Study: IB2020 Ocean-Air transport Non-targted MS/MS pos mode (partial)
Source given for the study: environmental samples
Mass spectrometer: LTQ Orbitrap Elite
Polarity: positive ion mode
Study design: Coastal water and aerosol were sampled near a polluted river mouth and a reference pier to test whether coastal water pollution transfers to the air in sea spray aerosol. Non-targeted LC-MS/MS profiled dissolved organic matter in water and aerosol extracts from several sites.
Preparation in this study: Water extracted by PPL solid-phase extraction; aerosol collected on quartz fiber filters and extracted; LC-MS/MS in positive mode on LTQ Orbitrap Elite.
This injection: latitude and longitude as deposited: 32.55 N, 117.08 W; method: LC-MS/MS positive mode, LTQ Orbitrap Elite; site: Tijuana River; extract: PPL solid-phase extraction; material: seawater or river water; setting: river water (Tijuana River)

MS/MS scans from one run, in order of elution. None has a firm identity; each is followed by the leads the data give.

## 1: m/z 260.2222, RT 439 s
70.065 (4), 88.075 (72, C4H10NO+), 106.086 (100, C4H12NO2+ (*N(CCO)CCO)), 199.169 (58, C12H23O2+ (loss of C2H7NO)), 200.172 (4), 242.211 (6, C14H28NO2+ (loss of H2O)), 260.221 (32, C14H30NO3+ precursor)
ID: Likely N,N-bis(2-hydroxyethyl)decanamide, CCCCCCCCCC(=O)N(CCO)CCO (C14H29NO3, [M+H]+). Likely class: Fatty Acyls. (p = 0.77).
Candidates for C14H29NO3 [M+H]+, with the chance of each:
  N,N-bis(2-hydroxyethyl)decanamide, CCCCCCCCCC(=O)N(CCO)CCO 77%
  other 23%

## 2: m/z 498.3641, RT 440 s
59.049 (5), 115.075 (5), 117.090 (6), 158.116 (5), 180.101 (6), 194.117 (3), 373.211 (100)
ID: The ion is C24H52NO9+. This scan alone may not settle the call.

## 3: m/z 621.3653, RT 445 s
371.195 (39, C21H27N2O4+), 372.202 (100, C21H28N2O4+•), 373.204 (7), 496.278 (30, C28H38N3O5+), 497.286 (10, C28H39N3O5+•), 498.293 (4, C28H40N3O5+)
ID: C35H49N4O6+; most likely C35H48N4O6 as [M+H]+. No structure assigned. Likely class: Tetrapyrroles and derivatives. (p = 0.83).
Candidates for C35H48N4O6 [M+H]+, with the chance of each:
  CCC1=C(C)C(Cc2[nH]c(C=C3N=C(CC4NC(=O)C(C)C4CC)C(C)=C3CCC(=O)OC)c(CCC(=O)OC)c2C)NC1=O (in silico) 18%
  other 82%

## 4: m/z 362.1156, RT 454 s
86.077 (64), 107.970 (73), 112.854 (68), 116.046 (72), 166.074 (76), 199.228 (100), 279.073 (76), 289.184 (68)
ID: The ion is C19H21ClNO4+. This scan alone may not settle the call.

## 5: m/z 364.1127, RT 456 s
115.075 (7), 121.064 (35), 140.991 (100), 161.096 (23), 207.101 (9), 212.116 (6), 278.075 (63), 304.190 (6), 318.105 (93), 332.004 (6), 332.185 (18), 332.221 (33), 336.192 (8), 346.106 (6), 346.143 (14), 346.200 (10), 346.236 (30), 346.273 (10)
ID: Best ion formula, uncertain: C19H21ClNO4+. The selected precursor is its M+2 isotope peak.

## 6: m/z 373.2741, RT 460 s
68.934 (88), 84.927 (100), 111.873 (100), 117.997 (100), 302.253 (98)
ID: Best ion formula, uncertain: C24H37O3+.

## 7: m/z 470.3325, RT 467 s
73.064 (43, C4H9O+), 82.888 (3), 115.075 (13, C6H11O2+), 117.054 (9, C5H9O3+), 131.070 (43, C6H11O3+), 144.102 (10), 145.085 (100, C7H13O3+), 169.944 (3), 174.112 (30, C8H16NO3+), 198.148 (5, C11H20NO2+), 211.966 (5), 214.143 (4), 226.145 (7), 232.154 (10, C11H22NO4+), 253.269 (4), 284.185 (16), 288.140 (3), 300.214 (17), 318.107 (3), 351.219 (3), 354.224 (17), 412.266 (7), 444.859 (4), 452.302 (19), 452.417 (6), 455.998 (7), 468.817 (3)
ID: Best ion formula, uncertain: C22H48NO9+. This scan alone may not settle the call. (p = 0.76)

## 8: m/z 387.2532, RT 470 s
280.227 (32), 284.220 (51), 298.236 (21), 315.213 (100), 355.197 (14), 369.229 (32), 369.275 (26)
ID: The ion is C24H35O4+. This scan alone may not settle the call.

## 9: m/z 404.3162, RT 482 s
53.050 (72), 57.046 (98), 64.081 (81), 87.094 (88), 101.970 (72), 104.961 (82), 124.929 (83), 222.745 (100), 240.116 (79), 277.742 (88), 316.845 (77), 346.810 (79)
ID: Best ion formula, uncertain: C25H42NO3+.

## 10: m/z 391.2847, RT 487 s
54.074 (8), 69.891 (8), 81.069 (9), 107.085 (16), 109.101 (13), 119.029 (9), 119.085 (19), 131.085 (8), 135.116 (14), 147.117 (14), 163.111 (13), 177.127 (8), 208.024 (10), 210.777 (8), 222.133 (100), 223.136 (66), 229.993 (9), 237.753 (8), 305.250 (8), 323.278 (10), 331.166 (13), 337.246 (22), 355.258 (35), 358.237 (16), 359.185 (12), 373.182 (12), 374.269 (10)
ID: Best ion formula, uncertain: C24H39O4+.

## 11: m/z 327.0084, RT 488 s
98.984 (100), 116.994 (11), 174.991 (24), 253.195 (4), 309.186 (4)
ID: Best ion formula, uncertain: C9H19Cl3O4P+. Likely class: Organic phosphoric acids and derivatives. (p = 0.88).
Candidates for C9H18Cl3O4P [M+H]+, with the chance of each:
  Tris(1-chloro-2-propyl)phosphate, CC(CCl)OP(=O)(OC(C)CCl)OC(C)CCl 30%
  Tris(2-chloropropyl) phosphate, CC(Cl)COP(=O)(OCC(C)Cl)OCC(C)Cl 4%
  other 66%

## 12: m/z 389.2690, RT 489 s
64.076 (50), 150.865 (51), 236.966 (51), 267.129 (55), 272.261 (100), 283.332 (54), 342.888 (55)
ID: The ion is C24H37O4+. This scan alone may not settle the call.

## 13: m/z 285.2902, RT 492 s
240.232 (100, C15H30NO+ (loss of C2H7N)), 241.235 (16), 285.289 (87, C17H37N2O+ precursor)
ID: C17H37N2O+; most likely C17H36N2O as [M+H]+. No structure assigned. (p = 0.84).
Candidates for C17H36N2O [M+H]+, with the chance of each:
  N-[3-(Dimethylamino)propyl]dodecanamide, CCCCCCCCCCCC(=O)NCCCN(C)C 40%
  N-[2-(dimethylamino)ethyl]tridecanamide, CCCCCCCCCCCCC(=O)NCCN(C)C 7%
  N-[3-(ethylamino)propyl]dodecanamide, CCCCCCCCCCCC(=O)NCCCNCC 5%
  other 48%

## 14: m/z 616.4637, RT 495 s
59.049 (57, C3H7O+), 73.064 (17, C4H9O+), 89.059 (6, C4H9O2+), 115.074 (10, C6H11O2+), 117.054 (11, C5H9O3+), 117.091 (100, C6H13O2+), 131.070 (79, C6H11O3+), 133.085 (8, C6H13O3+), 145.085 (39, C7H13O3+), 175.133 (26, C9H19O3+), 219.052 (6), 233.174 (9, C12H25O4+), 282.104 (5)
ID: Tentatively PPG (10), CC(O)COC(C)COC(C)COC(C)COC(C)COC(C)COC(C)COC(C)COC(C)COC(C)CO (C30H62O11, [M+NH4]+). Likely class: Organooxygen compounds. (p = 0.53).
Candidates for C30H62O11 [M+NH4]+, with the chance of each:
  PPG (10), CC(O)COC(C)COC(C)COC(C)COC(C)COC(C)COC(C)COC(C)COC(C)COC(C)CO 53%
  other 47%

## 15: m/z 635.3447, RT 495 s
64.063 (5), 67.084 (6), 71.052 (6), 90.056 (6), 122.840 (7), 127.839 (6), 130.903 (6), 152.025 (6), 167.195 (7), 180.102 (7, C10H14NO2+), 194.147 (6), 225.047 (7), 231.061 (6, C8H11N2O6+), 289.154 (100, C16H21N2O3+), 295.169 (7, C20H23O2+), 299.141 (7, C22H19O+), 309.062 (6), 331.164 (20, C18H23N2O4+), 335.334 (7), 339.014 (7), 345.186 (23), 381.982 (6), 384.766 (7), 403.226 (16, C27H31O3+), 461.263 (13, C25H37N2O6+), 486.044 (7), 563.378 (99)
ID: C35H47N4O7+; most likely C35H46N4O7 as [M+H]+. No structure assigned. Likely class: Tetrapyrroles and derivatives. This scan alone may not settle the call. (p = 0.90)

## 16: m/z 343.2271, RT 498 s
57.896 (10), 57.901 (10), 77.004 (12), 119.025 (10), 121.064 (100, C8H9O+), 124.037 (14), 135.117 (32, C10H15+), 214.060 (11), 269.190 (26, C19H25O+ (loss of C3H6O2)), 297.221 (12), 328.058 (31)
ID: Tentatively boldenone propionate, CCC(=O)OC1CCC2C3CCC4=CC(=O)C=CC4(C)C3CCC12C (C22H30O3, [M+H]+). (p = 0.57).
Candidates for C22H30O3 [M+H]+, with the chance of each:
  boldenone propionate, CCC(=O)OC1CCC2C3CCC4=CC(=O)C=CC4(C)C3CCC12C 57%
  3-oxo-23,24-bisnorchola-1,4-dien-22-oate, CC(C(=O)O)C1CCC2C3CCC4=CC(=O)C=CC4(C)C3CCC12C 6%
  other 37%
